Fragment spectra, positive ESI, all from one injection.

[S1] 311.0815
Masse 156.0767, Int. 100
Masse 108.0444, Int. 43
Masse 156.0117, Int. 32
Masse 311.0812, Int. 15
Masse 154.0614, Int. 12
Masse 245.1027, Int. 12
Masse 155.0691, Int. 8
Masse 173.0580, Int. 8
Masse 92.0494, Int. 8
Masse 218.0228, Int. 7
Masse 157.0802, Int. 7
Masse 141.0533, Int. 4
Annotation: Likely Sulfadimethoxine, COc1cc(NS(=O)(=O)c2ccc(N)cc2)nc(OC)n1 (C12H14N4O4S, [M+H]+). Class: Benzene and substituted derivatives. Retention time: 262 s.
Possible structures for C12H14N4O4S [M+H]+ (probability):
Sulfadimethoxine, COc1cc(NS(=O)(=O)c2ccc(N)cc2)nc(OC)n1 0.79
sulphamoprine, COc1cc(OC)nc(NS(=O)(=O)c2ccc(N)cc2)n1 0.09
Sulfadoxine, COc1ncnc(NS(=O)(=O)c2ccc(N)cc2)c1OC 0.05
something else 0.07
Peaks:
311.0812 C12H15N4O4S+ (precursor)
245.1027 C12H13N4O2+
218.0228 C6H8N3O4S+ (*S(=O)(=O)Nc1cc(OC)nc(OC)n1)
156.0767 C6H10N3O2+ (*Nc1cc(OC)nc(OC)n1)
156.0117 C6H6NO2S+ (*S(=O)(=O)c1ccc(N)cc1)
154.0614 C6H8N3O2+ (*Nc1cc(OC)nc(OC)n1)
108.0444 C6H6NO+
92.0494 C6H6N+ (*c1ccc(N)cc1)

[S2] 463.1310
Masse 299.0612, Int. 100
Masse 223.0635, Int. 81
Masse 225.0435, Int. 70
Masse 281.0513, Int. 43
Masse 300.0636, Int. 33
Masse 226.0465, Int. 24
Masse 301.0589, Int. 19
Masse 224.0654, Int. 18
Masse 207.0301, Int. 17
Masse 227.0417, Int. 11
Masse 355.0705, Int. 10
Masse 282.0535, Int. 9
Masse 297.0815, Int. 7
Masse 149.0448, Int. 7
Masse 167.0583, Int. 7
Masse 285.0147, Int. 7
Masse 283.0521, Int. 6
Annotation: No formula scored well. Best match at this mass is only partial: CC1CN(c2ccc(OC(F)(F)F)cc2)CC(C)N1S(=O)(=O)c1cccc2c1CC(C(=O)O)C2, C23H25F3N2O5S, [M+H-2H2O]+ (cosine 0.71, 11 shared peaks). Retention time: 496 s.

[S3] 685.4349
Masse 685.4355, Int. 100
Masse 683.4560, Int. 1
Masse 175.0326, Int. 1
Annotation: Composition C42H63NaO4P+; not identified further. Another ion of the same compound would help confirm this. Retention time: 704 s.

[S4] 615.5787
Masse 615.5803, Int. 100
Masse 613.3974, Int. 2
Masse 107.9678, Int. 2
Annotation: Ion formula probably C38H76N2NaO2+. A better scan would help confirm this. Retention time: 708 s.

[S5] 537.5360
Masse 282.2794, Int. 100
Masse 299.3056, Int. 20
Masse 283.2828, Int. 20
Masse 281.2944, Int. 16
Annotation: Tentatively N-[2-(hexadecanoylamino)ethyl]hexadecanamide, CCCCCCCCCCCCCCCC(=O)NCCNC(=O)CCCCCCCCCCCCCCC or a related isomer (C34H68N2O2, [M+H]+). Retention time: 716 s.
Possible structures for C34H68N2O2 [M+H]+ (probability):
N-[2-(hexadecanoylamino)ethyl]hexadecanamide, CCCCCCCCCCCCCCCC(=O)NCCNC(=O)CCCCCCCCCCCCCCC 0.68
something else 0.32
Peaks:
299.3056 C18H39N2O+
282.2794 C18H36NO+
281.2944 C18H37N2+

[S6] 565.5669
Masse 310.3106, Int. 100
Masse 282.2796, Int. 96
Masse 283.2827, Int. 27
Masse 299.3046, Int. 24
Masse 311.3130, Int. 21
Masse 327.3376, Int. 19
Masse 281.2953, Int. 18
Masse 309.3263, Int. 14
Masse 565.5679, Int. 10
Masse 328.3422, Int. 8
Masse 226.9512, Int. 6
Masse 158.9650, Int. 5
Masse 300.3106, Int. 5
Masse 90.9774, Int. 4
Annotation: Tentatively N-[2-(hexadecanoylamino)ethyl]octadecanamide, CCCCCCCCCCCCCCCCCC(=O)NCCNC(=O)CCCCCCCCCCCCCCC or a related isomer (C36H72N2O2, [M+H]+). Retention time: 785 s.
Possible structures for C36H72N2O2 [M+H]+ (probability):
N-[2-(hexadecanoylamino)ethyl]octadecanamide, CCCCCCCCCCCCCCCCCC(=O)NCCNC(=O)CCCCCCCCCCCCCCC 0.55
something else 0.45
Peaks:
565.5679 C36H73N2O2+ (precursor)
327.3376 C20H43N2O+
310.3106 C20H40NO+
309.3263 C20H41N2+
299.3046 C18H39N2O+
282.2796 C18H36NO+
281.2953 C18H37N2+

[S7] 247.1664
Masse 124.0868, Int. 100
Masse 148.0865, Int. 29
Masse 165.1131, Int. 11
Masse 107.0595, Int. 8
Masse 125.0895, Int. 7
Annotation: Ion formula probably C12H19N6+. Retention time: 790 s.
Peaks:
165.1131 C8H13N4+
148.0865 C8H10N3+
124.0868 C6H10N3+
107.0595 C6H7N2+

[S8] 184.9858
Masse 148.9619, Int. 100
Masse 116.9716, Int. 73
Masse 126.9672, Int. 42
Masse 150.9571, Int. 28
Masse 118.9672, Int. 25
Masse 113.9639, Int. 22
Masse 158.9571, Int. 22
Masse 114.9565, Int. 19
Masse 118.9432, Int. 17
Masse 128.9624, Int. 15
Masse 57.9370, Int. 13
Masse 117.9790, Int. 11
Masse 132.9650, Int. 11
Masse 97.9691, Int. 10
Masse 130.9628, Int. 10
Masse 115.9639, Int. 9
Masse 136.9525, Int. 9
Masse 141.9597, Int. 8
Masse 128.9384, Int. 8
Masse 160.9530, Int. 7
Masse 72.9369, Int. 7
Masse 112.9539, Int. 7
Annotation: Reads as inorganic or metal-containing ion. Retention time: 795 s.

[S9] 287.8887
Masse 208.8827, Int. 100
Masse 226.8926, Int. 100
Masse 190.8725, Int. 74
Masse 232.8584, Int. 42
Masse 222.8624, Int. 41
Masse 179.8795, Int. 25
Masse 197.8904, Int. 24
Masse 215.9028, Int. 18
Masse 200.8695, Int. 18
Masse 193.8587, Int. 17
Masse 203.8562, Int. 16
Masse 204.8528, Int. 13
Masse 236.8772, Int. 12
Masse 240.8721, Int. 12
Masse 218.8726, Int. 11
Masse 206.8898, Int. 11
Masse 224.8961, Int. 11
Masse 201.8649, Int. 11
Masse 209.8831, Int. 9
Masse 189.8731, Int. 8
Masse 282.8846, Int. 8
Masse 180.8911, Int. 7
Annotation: Reads as inorganic or metal-containing ion. Retention time: 798 s.

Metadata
Source given for the study: food metagenome
Acquired on: maXis
Extract: ethanol
Method: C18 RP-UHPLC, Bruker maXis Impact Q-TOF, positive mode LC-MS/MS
Material: food and beverage
Data set: Global Foodomics dataset 3500
Repository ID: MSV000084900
